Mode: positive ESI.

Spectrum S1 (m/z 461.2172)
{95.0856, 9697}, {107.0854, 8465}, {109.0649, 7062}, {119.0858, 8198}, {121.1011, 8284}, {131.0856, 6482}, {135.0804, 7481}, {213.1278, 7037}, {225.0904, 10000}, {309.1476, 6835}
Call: Tentative composition C25H33O8+. (p = 0.89). tR 8.4 min.
Annotated peaks: 95.0856 C7H11+ | 107.0854 C8H11+ | 109.0649 C7H9O+ | 119.0858 C9H11+ | 121.1011 C9H13+ | 131.0856 C10H11+ | 135.0804 C9H11O+ | 213.1278 C15H17O+ | 225.0904 C15H13O2+ | 309.1476 C20H21O3+ (loss of C5H12O5)

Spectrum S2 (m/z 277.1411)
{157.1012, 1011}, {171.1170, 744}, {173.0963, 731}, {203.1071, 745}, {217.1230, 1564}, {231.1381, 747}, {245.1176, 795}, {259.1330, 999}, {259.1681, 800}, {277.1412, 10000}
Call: C14H22NaO4+; most likely C14H22O4 as [M+Na]+. No structure assigned. Another ion of the same compound would help confirm this. (p = 0.83). tR 8.5 min.
Annotated peaks: 157.1012 C12H13+ (loss of C2H9NaO4) | 171.1170 C13H15+ (loss of CH7NaO4) | 173.0963 C12H13O+ (loss of C2H9NaO3) | 203.1071 C13H15O2+ (loss of CH7NaO2) | 217.1230 C14H17O2+ (loss of H5NaO2) | 277.1412 precursor

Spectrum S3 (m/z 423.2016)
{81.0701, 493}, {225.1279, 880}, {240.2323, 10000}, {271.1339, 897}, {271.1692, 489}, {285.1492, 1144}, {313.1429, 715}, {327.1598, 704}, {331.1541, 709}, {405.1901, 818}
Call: C22H31O8+; most likely C22H30O8 as [M+H]+. No structure assigned. Much of the strong signal is not assigned to this ion. tR 8.5 min.

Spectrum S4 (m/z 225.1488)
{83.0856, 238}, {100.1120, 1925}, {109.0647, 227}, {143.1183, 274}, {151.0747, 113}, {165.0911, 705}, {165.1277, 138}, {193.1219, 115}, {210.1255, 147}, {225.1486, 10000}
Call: C13H21O3+; most likely C13H20O3 as [M+H]+. No structure assigned. tR 8.5 min.

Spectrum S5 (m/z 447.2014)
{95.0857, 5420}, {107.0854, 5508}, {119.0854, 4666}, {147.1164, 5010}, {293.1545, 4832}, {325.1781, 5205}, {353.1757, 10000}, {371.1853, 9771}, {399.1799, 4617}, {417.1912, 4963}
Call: C24H31O8+; most likely C24H30O8 as [M+H]+. No structure assigned. (p = 0.72). tR 8.5 min.
Annotated peaks: 95.0857 C7H11+ | 107.0854 C8H11+ | 119.0854 C9H11+ | 147.1164 C11H15+ | 293.1545 C20H21O2+ (loss of C4H10O6) | 325.1781 C21H25O3+ (loss of C3H6O5) | 353.1757 C22H25O4+ (loss of C2H6O4) | 371.1853 C22H27O5+ (loss of C2H4O3) | 399.1799 C23H27O6+ (loss of CH4O2) | 417.1912 C23H29O7+ (loss of CH2O)

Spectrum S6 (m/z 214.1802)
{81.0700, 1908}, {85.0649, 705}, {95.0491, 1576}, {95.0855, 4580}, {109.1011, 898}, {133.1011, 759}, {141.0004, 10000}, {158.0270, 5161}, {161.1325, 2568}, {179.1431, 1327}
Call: Composition C12H24NO2+; not identified further. Much of the strong signal is not assigned to this ion. tR 8.6 min.

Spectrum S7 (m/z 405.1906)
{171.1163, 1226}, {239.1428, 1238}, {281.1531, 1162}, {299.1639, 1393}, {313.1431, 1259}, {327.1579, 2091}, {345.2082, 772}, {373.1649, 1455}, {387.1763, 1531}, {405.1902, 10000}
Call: C22H29O7+; most likely C22H28O7 as [M+H]+. No structure assigned. (p = 0.83). tR 8.6 min.
Annotated peaks: 171.1163 C13H15+ | 239.1428 C17H19O+ (loss of C5H10O6) | 281.1531 C19H21O2+ (loss of C3H8O5) | 299.1639 C19H23O3+ (loss of C3H6O4) | 313.1431 C19H21O4+ (loss of C3H8O3) | 327.1579 C20H23O4+ (loss of C2H6O3) | 373.1649 C21H25O6+ (loss of CH4O) | 405.1902 precursor

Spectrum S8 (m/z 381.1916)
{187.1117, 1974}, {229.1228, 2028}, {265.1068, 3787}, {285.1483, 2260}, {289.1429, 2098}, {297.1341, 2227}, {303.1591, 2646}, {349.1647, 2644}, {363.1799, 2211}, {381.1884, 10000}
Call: C20H29O7+; most likely C20H28O7 as [M+H]+. No structure assigned. This scan alone may not settle the call. (p = 0.83). tR 8.6 min.
Annotated peaks: 187.1117 C13H15O+ (loss of C7H14O6) | 229.1228 C15H17O2+ (loss of C5H12O5) | 265.1068 C14H17O5+ (loss of C6H12O2) | 285.1483 C18H21O3+ (loss of C2H8O4) | 289.1429 C17H21O4+ (loss of C3H8O3) | 297.1341 C15H21O6+ (loss of C5H8O) | 303.1591 C18H23O4+ (loss of C2H6O3) | 349.1647 C19H25O6+ (loss of CH4O) | 363.1799 C20H27O6+ (loss of H2O) | 381.1884 precursor

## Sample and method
Source given for the study: environmental samples
Acquired on: Q Exactive
Study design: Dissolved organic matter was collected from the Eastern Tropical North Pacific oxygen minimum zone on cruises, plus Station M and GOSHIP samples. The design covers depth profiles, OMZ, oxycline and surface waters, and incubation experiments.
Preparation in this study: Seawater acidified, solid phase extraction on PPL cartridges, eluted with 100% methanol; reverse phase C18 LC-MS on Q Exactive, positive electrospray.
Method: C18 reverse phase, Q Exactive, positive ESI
Extract: solid phase extraction (PPL), methanol
Material: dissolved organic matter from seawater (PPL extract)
Project: Lab ETNP 2017 and 2018
MassIVE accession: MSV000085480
